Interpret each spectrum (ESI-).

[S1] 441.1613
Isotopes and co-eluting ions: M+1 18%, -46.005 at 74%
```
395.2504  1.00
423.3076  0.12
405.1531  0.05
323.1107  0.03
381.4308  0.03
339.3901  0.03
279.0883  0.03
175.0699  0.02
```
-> Ion formula probably C17H29O13-. A better scan would help confirm this. Much of the strong signal is not assigned to this ion. RT 27.3 min. Energy setting: 35.

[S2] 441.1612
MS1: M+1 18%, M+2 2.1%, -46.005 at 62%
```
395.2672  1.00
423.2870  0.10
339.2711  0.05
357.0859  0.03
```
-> Ion formula probably C17H29O13-. A better scan would help confirm this. Much of the strong signal is not assigned to this ion. RT 27.4 min. Energy setting: 35.

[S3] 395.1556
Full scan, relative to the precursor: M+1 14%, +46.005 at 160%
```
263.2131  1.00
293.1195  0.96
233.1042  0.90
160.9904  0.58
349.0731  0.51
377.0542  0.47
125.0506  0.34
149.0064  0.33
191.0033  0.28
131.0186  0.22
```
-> Ion formula probably C16H27O11-. Another ion of the same compound would help confirm this. Much of the strong signal is not assigned to this ion. RT 27.4 min. Energy setting: 35.

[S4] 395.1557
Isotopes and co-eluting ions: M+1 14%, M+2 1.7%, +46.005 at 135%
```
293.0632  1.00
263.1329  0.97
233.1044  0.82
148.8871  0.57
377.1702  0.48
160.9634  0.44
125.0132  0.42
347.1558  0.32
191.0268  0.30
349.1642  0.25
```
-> Ion formula probably C16H27O11-. Another ion of the same compound would help confirm this. Much of the strong signal is not assigned to this ion. RT 27.4 min. Energy setting: 35.

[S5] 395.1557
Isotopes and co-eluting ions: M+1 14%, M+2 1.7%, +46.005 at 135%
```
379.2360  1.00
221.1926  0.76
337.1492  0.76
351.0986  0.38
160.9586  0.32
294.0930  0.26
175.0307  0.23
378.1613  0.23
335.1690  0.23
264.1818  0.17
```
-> Ion formula probably C16H27O11-. Another ion of the same compound would help confirm this. Much of the strong signal is not assigned to this ion. RT 27.4 min. Energy setting: 35.

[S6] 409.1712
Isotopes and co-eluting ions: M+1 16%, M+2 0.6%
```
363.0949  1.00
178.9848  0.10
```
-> The ion is C17H29O11-. A better scan would help confirm this. Much of the strong signal is not assigned to this ion. RT 27.6 min. Energy setting: 35.

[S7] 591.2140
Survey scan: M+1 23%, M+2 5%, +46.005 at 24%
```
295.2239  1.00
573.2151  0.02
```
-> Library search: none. Tentative formulas, best first: C35H31N2O7-, score 0.26. RT 27.6 min. Energy setting: 35.

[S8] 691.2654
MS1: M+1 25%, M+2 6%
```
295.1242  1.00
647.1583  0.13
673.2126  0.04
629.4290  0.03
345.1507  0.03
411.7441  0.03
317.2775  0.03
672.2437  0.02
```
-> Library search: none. Tentative formulas, best first: C40H39N2O9-, score 0.24. RT 27.6 min. Energy setting: 35.

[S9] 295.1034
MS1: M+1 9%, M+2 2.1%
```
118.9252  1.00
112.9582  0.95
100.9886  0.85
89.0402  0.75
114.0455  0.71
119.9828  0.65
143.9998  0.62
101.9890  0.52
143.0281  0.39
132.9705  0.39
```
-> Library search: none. No formula scored well. RT 27.6 min. Energy setting: 35.

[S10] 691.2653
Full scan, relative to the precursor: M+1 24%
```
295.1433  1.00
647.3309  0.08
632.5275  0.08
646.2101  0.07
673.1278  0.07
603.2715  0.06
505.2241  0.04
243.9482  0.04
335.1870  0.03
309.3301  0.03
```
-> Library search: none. Tentative formulas, best first: C40H39N2O9-, score 0.25. RT 27.6 min. Energy setting: 35.

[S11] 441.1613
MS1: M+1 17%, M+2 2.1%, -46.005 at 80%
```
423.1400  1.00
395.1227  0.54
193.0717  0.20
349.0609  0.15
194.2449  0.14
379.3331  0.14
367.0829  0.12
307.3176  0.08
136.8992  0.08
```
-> Ion formula probably C17H29O13-. Another ion of the same compound would help confirm this. Much of the strong signal is not assigned to this ion. RT 27.9 min. Energy setting: 35.

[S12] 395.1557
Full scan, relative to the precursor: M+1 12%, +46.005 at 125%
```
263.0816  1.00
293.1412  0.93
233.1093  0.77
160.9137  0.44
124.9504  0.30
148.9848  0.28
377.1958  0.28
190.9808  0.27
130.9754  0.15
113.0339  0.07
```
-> Ion formula probably C16H27O11-. A better scan would help confirm this. Much of the strong signal is not assigned to this ion. RT 27.9 min. Energy setting: 35.

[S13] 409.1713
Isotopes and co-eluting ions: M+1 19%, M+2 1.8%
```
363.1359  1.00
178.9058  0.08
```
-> The ion is C17H29O11-. A better scan would help confirm this. Much of the strong signal is not assigned to this ion. RT 27.9 min. Energy setting: 35.

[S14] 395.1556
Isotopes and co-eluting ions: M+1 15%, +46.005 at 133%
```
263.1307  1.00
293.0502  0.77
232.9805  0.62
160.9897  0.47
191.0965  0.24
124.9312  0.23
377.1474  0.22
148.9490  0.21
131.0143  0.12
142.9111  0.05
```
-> Ion formula probably C16H27O11-. RT 28.0 min. Energy setting: 35.

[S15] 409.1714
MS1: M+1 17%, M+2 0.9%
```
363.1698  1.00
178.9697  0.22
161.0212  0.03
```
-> The ion is C17H29O11-. A better scan would help confirm this. RT 28.0 min. Energy setting: 35.

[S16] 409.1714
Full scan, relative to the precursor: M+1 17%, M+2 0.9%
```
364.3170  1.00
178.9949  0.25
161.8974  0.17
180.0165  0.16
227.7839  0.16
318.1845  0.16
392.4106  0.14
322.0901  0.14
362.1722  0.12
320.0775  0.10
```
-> The ion is C17H29O11-. A better scan would help confirm this. Much of the strong signal is not assigned to this ion. RT 28.0 min. Energy setting: 35.

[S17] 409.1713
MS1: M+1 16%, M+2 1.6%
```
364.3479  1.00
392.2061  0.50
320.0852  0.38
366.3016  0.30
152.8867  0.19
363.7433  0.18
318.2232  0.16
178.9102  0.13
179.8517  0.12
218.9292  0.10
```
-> The ion is C17H29O11-. A better scan would help confirm this. Much of the strong signal is not assigned to this ion. RT 28.0 min. Energy setting: 35.

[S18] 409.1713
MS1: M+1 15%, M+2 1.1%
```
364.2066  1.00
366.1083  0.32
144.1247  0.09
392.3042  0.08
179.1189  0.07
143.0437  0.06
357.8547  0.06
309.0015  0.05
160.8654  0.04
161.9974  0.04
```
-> The ion is C17H29O11-. A better scan would help confirm this. Much of the strong signal is not assigned to this ion. RT 28.1 min. Energy setting: 35.

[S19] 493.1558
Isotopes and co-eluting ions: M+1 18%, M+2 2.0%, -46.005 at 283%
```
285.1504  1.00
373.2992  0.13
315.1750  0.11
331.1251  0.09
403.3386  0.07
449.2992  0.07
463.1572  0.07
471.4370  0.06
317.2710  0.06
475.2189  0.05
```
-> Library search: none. No formula scored well. RT 28.3 min. Energy setting: 35.

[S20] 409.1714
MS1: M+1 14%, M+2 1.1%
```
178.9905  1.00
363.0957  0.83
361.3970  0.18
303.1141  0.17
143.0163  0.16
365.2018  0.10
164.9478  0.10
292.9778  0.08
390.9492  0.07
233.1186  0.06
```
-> Ion formula probably C17H29O11-. A better scan would help confirm this. Much of the strong signal is not assigned to this ion. RT 28.4 min. Energy setting: 35.

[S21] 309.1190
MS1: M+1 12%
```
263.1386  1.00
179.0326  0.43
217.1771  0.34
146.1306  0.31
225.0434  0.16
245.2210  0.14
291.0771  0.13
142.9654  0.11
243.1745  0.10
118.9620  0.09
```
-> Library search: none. No formula scored well. RT 28.4 min. Energy setting: 35.

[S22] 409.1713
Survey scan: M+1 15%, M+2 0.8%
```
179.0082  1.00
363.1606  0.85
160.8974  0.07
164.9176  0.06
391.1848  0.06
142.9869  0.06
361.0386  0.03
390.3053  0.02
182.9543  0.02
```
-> Ion formula probably C17H29O11-. A better scan would help confirm this. Much of the strong signal is not assigned to this ion. RT 28.4 min. Energy setting: 35.

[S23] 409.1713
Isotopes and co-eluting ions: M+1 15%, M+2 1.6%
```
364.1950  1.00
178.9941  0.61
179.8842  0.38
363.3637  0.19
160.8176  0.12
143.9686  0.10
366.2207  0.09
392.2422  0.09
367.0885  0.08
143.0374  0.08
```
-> Ion formula probably C17H29O11-. A better scan would help confirm this. Much of the strong signal is not assigned to this ion. RT 28.5 min. Energy setting: 35.

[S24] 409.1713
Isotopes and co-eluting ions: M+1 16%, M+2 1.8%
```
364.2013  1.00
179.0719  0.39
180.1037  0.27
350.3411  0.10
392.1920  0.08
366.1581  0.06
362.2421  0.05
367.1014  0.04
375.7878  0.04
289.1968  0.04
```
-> Ion formula probably C17H29O11-. A better scan would help confirm this. Much of the strong signal is not assigned to this ion. RT 28.5 min. Energy setting: 35.

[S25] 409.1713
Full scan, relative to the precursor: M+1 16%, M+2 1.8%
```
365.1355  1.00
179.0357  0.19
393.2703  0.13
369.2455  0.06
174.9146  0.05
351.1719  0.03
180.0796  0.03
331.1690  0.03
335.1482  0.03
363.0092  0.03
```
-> Ion formula probably C17H29O11-. A better scan would help confirm this. Much of the strong signal is not assigned to this ion. RT 28.5 min. Energy setting: 35.

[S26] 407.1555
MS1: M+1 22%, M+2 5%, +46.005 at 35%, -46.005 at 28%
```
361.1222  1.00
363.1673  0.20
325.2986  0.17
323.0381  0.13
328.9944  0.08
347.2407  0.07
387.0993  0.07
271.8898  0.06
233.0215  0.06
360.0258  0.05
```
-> The ion is C17H27O11-. A better scan would help confirm this. Much of the strong signal is not assigned to this ion. RT 28.5 min. Energy setting: 35.

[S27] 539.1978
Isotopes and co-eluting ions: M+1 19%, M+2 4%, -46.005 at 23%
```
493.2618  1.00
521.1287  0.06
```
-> Ion formula probably C22H35O15-. A better scan would help confirm this. Much of the strong signal is not assigned to this ion. RT 28.6 min. Energy setting: 35.

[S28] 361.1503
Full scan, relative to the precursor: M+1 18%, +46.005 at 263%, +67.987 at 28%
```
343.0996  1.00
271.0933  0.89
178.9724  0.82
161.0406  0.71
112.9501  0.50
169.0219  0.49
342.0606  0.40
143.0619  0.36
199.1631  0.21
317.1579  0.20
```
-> Ion formula probably C16H25O9-. Another ion of the same compound would help confirm this. Much of the strong signal is not assigned to this ion. RT 28.7 min. Energy setting: 35.

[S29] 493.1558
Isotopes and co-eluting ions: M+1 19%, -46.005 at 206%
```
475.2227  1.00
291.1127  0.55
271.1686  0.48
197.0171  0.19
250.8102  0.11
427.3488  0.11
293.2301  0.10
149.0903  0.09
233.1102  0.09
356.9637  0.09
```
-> Ion formula probably C20H29O14-. A better scan would help confirm this. Much of the strong signal is not assigned to this ion. RT 28.7 min. Energy setting: 35.

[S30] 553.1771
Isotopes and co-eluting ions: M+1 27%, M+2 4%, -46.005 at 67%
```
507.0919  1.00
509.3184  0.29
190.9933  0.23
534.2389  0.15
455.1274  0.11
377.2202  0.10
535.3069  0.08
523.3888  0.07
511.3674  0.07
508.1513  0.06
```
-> Ion formula probably C22H33O16-. Another ion of the same compound would help confirm this. Much of the strong signal is not assigned to this ion. RT 28.7 min. Energy setting: 35.

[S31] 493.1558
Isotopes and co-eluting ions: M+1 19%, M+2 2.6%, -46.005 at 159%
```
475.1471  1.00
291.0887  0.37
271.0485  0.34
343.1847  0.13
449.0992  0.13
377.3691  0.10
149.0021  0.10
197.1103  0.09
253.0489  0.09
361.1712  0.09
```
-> Ion formula probably C20H29O14-. A better scan would help confirm this. RT 28.7 min. Energy setting: 35.
Annotated peaks: m/z 475.1471 C20H27O13- (H2O lost)

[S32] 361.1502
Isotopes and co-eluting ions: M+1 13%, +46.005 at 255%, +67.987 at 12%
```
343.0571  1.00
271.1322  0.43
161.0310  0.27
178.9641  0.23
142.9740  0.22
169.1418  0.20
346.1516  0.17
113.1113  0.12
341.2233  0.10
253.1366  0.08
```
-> Ion formula probably C16H25O9-. Another ion of the same compound would help confirm this. Much of the strong signal is not assigned to this ion. RT 28.8 min. Energy setting: 35.

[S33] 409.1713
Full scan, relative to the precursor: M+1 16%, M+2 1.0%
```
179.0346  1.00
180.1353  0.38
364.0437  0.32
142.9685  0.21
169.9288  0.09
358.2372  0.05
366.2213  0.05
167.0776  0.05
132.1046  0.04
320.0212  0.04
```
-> Ion formula probably C17H29O11-. A better scan would help confirm this. RT 28.8 min. Energy setting: 35.
Annotated peaks: m/z 179.0346 C9H7O4-

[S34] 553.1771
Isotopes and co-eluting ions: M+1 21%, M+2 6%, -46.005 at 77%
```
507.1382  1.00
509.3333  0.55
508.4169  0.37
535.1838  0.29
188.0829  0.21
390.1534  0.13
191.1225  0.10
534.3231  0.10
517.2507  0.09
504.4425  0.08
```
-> Ion formula probably C22H33O16-. Another ion of the same compound would help confirm this. RT 28.8 min. Energy setting: 35.

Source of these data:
Listed for the study as a whole: Petroselinum crispum, blank sample
Instrument: LTQ-FT (Thermo Fisher Scientific)
Sample: cultivar: Paramount; tissue: shoot; organism: Petroselinum crispum
Dataset: LC-MS analysis of parsley
Repository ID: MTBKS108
